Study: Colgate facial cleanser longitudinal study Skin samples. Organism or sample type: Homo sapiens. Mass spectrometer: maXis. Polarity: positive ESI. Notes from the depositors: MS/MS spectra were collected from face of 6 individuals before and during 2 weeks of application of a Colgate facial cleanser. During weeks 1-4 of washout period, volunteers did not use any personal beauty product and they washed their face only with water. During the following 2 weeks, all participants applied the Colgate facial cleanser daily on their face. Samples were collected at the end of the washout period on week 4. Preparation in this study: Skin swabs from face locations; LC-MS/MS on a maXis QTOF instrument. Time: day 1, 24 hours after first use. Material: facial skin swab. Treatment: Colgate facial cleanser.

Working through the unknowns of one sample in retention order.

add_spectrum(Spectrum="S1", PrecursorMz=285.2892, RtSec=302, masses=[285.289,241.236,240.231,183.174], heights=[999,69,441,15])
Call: Likely N-[3-(Dimethylamino)propyl]dodecanamide, CCCCCCCCCCCC(=O)NCCCN(C)C or a close isomer (C17H36N2O, [M+H]+). Likely class: Fatty Acyls.
Fragment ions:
- 285.289 = precursor
- 240.231 = C15H30NO+ loss of C2H7N
Ranked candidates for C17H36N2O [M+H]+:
- N-[3-(Dimethylamino)propyl]dodecanamide, CCCCCCCCCCCC(=O)NCCCN(C)C, p=0.90
- none of these, p=0.10

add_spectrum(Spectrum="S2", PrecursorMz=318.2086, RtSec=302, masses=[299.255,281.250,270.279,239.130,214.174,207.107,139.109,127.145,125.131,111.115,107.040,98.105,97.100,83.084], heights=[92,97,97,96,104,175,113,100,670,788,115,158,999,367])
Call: C16H32NO3S+; most likely C16H31NO3S as [M+H]+. No structure assigned.
Fragment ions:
- 125.131 = C9H17+ loss of C7H15NO3S
- 111.115 = C8H15+
- 97.100 = C7H13+
- 83.084 = C6H11+

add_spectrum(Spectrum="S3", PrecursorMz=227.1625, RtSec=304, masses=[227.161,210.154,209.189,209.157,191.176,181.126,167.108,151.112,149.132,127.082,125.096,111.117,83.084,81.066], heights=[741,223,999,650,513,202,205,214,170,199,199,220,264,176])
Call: Composition C13H23O3+; not identified further. This scan alone may not settle the call. Much of the strong signal is not assigned to this ion.

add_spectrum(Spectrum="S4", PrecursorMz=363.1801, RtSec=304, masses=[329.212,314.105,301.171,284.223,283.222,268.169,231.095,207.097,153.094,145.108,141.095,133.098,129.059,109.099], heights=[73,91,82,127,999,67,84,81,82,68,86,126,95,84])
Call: C15H32NaO6S+; most likely C15H32O6S as [M+Na]+. No structure assigned. This scan alone may not settle the call.
Fragment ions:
- 283.222 = C15H32NaO3+ loss of SO3
Ranked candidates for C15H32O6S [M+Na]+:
- 2-(2-undecoxyethoxy)ethyl hydrogen sulfate, CCCCCCCCCCCOCCOCCOS(=O)(=O)O, p=0.18
- (3-dodecoxy-2-hydroxypropyl) hydrogen sulfate, CCCCCCCCCCCCOCC(O)COS(=O)(=O)O, p=0.09
- (2-dodecoxy-3-hydroxypropyl) hydrogen sulfate, CCCCCCCCCCCCOC(CO)COS(=O)(=O)O, p=0.03
- none of these, p=0.70

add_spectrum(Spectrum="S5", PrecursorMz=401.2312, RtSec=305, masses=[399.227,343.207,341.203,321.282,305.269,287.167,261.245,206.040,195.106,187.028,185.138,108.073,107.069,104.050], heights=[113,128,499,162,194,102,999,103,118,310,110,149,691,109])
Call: Ion formula probably C24H33O5+. This scan alone may not settle the call. Much of the strong signal is not assigned to this ion.

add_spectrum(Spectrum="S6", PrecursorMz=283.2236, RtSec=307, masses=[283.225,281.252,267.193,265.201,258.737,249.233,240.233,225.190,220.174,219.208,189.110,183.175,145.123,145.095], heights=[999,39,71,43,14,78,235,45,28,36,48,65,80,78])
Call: Mass differences fit CH2O2 + H2O to 219.208. Fragments with one fitting formula: 145.123 C8H17O2+.

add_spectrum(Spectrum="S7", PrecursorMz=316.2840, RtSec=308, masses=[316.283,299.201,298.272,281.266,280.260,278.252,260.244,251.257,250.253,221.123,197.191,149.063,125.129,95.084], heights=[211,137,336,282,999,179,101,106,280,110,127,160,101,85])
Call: Composition C18H38NO3+; not identified further.

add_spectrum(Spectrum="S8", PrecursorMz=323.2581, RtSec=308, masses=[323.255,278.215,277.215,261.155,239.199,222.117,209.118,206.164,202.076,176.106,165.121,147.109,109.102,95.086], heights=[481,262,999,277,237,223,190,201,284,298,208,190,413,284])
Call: Ion formula probably C20H35O3+. Much of the strong signal is not assigned to this ion.

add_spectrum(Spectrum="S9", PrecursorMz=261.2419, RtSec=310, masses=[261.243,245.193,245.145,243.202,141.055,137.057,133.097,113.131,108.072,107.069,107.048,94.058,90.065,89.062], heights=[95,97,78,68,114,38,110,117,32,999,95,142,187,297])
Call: C15H33O3+; most likely C15H32O3 as [M+H]+. No structure assigned.
Fragment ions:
- 261.243 = precursor
- 113.131 = C8H17+ loss of C7H16O3
- 107.069 = C4H11O3+ loss of C11H22
Ranked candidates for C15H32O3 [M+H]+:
- 2-[2-(4-methyldecoxy)ethoxy]ethanol, CCCCCCC(C)CCCOCCOCCO, p=0.05
- 2-[2-(2-methyldecoxy)ethoxy]ethanol, CCCCCCCCC(C)COCCOCCO, p=0.04
- 2-(2-undecan-5-yloxyethoxy)ethanol, CCCCCCC(CCCC)OCCOCCO, p=0.04
- 2-(2-undecoxyethoxy)ethanol, CCCCCCCCCCCOCCOCCO, p=0.03
- 2-[2-(3-methyldecoxy)ethoxy]ethanol, CCCCCCCC(C)CCOCCOCCO, p=0.03
- none of these, p=0.81

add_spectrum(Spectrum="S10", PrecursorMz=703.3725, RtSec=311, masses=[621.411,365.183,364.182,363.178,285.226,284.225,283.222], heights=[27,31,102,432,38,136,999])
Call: Ion formula probably C30H64NaO12S2+.
Fragment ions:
- 283.222 = C15H32NaO3+
Ranked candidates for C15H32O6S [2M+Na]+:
- 2-(2-undecoxyethoxy)ethyl hydrogen sulfate, CCCCCCCCCCCOCCOCCOS(=O)(=O)O, p=0.30
- (2-dodecoxy-3-hydroxypropyl) hydrogen sulfate, CCCCCCCCCCCCOC(CO)COS(=O)(=O)O, p=0.07
- (3-dodecoxy-2-hydroxypropyl) hydrogen sulfate, CCCCCCCCCCCCOCC(O)COS(=O)(=O)O, p=0.05
- none of these, p=0.58

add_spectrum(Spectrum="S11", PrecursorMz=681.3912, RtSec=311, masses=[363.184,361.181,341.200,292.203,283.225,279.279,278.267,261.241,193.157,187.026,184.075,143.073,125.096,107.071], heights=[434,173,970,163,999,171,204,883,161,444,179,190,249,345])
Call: Ion formula probably C30H65O12S2+. Another ion of the same compound would help confirm this.
Fragment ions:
- 363.184 = C17H31O6S+
- 341.200 = C15H33O6S+
- 283.225 = C17H31O3+
- 261.241 = C15H33O3+
- 193.157 = C13H21O+
- 187.026 = C4H11O6S+
- 125.096 = C8H13O+
- 107.071 = C4H11O3+

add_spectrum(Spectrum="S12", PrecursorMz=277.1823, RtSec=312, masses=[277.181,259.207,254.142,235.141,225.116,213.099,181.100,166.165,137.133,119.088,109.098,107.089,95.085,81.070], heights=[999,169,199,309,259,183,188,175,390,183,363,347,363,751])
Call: Ion formula probably C14H29O3S+. This scan alone may not settle the call. Much of the strong signal is not assigned to this ion.

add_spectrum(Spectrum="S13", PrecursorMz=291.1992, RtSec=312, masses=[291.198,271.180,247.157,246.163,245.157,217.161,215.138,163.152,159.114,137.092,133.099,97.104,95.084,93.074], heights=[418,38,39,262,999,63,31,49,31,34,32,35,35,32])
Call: Ranked ion formulas (unconfirmed): C15H31O3S+ (score 0.28, explains 47%). Mass differences fit C2H6O to 245.157.

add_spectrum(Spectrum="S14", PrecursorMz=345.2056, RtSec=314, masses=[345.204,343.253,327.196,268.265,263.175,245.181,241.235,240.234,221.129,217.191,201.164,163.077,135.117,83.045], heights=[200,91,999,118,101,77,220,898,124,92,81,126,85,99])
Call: Ion formula probably C21H29O4+.

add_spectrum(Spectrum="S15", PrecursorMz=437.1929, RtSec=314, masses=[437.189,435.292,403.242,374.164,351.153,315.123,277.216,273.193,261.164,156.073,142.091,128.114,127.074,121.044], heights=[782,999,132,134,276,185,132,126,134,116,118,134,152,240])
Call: Ion formula probably C24H30NaO6+. This scan alone may not settle the call. Much of the strong signal is not assigned to this ion.

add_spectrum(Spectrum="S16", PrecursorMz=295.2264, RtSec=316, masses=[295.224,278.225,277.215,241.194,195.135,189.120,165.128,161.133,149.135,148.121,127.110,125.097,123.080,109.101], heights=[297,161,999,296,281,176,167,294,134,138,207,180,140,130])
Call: C18H31O3+; most likely C18H30O3 as [M+H]+. No structure assigned.
Fragment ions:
- 295.224 = precursor
- 277.215 = C18H29O2+ loss of H2O
- 241.194 = C18H25+ loss of 3 H2O
- 165.128 = C11H17O+ loss of C7H14O2
- 161.133 = C12H17+ loss of C6H14O3
- 127.110 = C8H15O+ loss of C10H16O2
- 123.080 = C8H11O+ loss of C10H20O2
- 109.101 = C8H13+ loss of C10H18O3

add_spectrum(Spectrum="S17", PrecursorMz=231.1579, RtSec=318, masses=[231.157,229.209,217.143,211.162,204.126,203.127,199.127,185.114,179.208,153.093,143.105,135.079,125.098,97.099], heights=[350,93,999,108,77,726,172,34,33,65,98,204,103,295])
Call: Ion formula probably C12H23O4+. This scan alone may not settle the call.
Fragment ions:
- 231.157 = precursor
- 217.143 = C11H21O4+ loss of CH2
- 203.127 = C10H19O4+ loss of C2H4
- 143.105 = C8H15O2+ loss of C4H8O2
- 135.079 = C9H11O+ loss of C3H12O3
Ranked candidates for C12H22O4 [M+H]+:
- 9-O-ethyl 1-O-methyl nonanedioate, CCOC(=O)CCCCCCCC(=O)OC, p=0.13
- ethyl 5-acetyloxyoctanoate, CCCC(CCCC(=O)OCC)OC(C)=O, p=0.04
- none of these, p=0.83

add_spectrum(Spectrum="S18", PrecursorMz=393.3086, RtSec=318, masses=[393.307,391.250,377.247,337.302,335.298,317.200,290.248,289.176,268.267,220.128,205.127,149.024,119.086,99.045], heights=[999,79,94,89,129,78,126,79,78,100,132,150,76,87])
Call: Ion formula probably C21H42N2NaO3+. This scan alone may not settle the call.

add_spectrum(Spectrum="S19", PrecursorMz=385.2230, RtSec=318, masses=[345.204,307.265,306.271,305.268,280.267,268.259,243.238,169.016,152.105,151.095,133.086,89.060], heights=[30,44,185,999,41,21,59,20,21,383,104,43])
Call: [M+H]+ of C17H36O7S; a weak lead is 2-[2-(2-undecoxyethoxy)ethoxy]ethyl hydrogen sulfate, CCCCCCCCCCCOCCOCCOCCOS(=O)(=O)O or something close to it. Likely class: Organic sulfuric acids and derivatives.
Fragment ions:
- 305.268 = C17H37O4+ loss of SO3
- 151.095 = C6H15O4+
- 133.086 = C6H13O3+
- 89.060 = C4H9O2+
Ranked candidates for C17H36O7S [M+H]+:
- 2-[2-(2-undecoxyethoxy)ethoxy]ethyl hydrogen sulfate, CCCCCCCCCCCOCCOCCOCCOS(=O)(=O)O, p=0.60
- none of these, p=0.40

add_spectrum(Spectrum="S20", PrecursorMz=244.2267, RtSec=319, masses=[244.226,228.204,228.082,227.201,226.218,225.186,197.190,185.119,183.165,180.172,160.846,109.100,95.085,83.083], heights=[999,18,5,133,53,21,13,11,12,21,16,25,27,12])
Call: Composition C14H30NO2+; not identified further. This scan alone may not settle the call.
Fragment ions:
- 244.226 = precursor
- 227.201 = C14H27O2+ loss of NH3
- 197.190 = C13H25O+ loss of CH5NO
- 109.100 = C8H13+ loss of C6H17NO2
- 95.085 = C7H11+ loss of C7H19NO2

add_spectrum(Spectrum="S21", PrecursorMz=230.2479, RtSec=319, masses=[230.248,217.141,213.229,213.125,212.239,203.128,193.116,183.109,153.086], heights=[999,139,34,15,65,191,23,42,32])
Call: Ion formula probably C14H32NO+.

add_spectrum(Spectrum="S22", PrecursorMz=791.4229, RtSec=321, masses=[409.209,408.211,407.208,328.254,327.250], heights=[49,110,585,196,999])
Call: Ion formula probably C34H72NaO14S2+.

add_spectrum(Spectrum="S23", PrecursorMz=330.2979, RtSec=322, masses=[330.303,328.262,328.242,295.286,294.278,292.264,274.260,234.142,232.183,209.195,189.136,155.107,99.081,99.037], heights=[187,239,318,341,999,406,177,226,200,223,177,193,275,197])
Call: Composition C19H40NO3+; not identified further. This scan alone may not settle the call.

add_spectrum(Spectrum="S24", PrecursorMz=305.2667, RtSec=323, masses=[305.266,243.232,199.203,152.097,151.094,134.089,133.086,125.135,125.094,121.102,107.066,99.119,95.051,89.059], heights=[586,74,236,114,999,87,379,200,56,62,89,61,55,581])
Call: Composition C17H37O4+; not identified further. This scan alone may not settle the call. Much of the strong signal is not assigned to this ion.

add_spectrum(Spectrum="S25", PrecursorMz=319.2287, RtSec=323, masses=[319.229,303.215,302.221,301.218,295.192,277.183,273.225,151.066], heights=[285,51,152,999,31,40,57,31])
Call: Ion formula probably C20H31O3+. This scan alone may not settle the call.

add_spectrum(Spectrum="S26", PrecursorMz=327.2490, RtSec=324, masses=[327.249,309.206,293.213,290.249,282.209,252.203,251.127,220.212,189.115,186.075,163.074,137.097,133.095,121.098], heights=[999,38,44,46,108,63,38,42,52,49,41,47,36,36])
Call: Ion formula probably C17H36NaO4+. Another ion of the same compound would help confirm this.

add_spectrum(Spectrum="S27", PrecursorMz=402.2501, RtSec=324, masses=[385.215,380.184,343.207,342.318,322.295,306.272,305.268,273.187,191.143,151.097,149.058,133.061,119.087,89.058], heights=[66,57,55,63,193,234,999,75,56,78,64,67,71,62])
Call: C17H40NO7S+; most likely C17H36O7S as [M+NH4]+. No structure assigned. This scan alone may not settle the call.
Fragment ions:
- 305.268 = C17H37O4+ loss of H3NO3S
- 273.187 = C15H29O2S+ loss of C2H11NO5
- 191.143 = C13H19O+
- 151.097 = C6H15O4+
- 89.058 = C4H9O2+
Ranked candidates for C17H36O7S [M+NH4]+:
- 2-[2-(2-undecoxyethoxy)ethoxy]ethyl hydrogen sulfate, CCCCCCCCCCCOCCOCCOCCOS(=O)(=O)O, p=0.34
- none of these, p=0.66

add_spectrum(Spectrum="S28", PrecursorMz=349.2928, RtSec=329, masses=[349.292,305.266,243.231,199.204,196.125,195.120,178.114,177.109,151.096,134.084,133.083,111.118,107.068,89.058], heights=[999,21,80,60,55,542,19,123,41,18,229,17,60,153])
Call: Composition C19H41O5+; not identified further. This scan alone may not settle the call. Much of the strong signal is not assigned to this ion.

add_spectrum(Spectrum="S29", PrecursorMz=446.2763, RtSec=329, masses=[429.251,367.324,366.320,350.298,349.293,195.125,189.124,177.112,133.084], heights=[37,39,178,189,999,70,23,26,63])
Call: [M+NH4]+ of C19H40O8S; a weak lead is CCCCCCCCCCCOCCOCCOCCOCCOS(=O)(=O)O or something close to it. Likely class: Organic sulfuric acids and derivatives.
Fragment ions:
- 349.293 = C19H41O5+ loss of H3NO3S
- 133.084 = C6H13O3+
Ranked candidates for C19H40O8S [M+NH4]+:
- CCCCCCCCCCCOCCOCCOCCOCCOS(=O)(=O)O, p=0.61
- none of these, p=0.39
